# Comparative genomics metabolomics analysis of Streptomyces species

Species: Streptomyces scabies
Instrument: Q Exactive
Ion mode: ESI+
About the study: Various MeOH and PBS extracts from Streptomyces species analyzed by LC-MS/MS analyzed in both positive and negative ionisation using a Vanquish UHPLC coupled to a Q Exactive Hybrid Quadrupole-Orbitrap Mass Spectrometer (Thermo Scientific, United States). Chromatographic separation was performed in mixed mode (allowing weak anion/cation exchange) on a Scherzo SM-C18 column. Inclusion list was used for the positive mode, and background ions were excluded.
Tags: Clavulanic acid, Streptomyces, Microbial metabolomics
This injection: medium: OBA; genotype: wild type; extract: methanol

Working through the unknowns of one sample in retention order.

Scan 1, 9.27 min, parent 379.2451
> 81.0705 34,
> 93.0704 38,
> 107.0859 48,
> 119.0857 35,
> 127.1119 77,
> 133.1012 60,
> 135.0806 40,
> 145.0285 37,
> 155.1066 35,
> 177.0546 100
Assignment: Fragments with one fitting formula: 155.1066 C9H15O2+, 135.0806 C9H11O+, 133.1012 C10H13+, 127.1119 C8H15O+, 119.0857 C9H11+, 107.0859 C8H11+, 93.0704 C7H9+.

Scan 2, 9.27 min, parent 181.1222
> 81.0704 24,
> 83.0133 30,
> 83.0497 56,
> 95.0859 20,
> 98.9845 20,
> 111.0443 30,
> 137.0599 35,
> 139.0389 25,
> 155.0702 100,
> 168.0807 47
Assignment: Ion formula C11H17O2+; adduct and structure open. (p = 0.99).
Annotated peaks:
137.0599: C8H9O2+ loss of C3H8
111.0443: C6H7O2+ loss of C5H10
95.0859: C7H11+ loss of C4H6O2
83.0497: C5H7O+ loss of C6H10O
83.0133: C4H3O2+ loss of C7H14
81.0704: C6H9+ loss of C5H8O2

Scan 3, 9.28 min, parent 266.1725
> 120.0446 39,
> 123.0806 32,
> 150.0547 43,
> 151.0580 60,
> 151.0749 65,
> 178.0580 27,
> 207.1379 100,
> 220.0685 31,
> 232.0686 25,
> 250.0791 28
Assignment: Tentative composition C13H25NNaO3+. This ion alone may not settle the call. Some main peaks are unassigned, so the spectrum may be mixed.
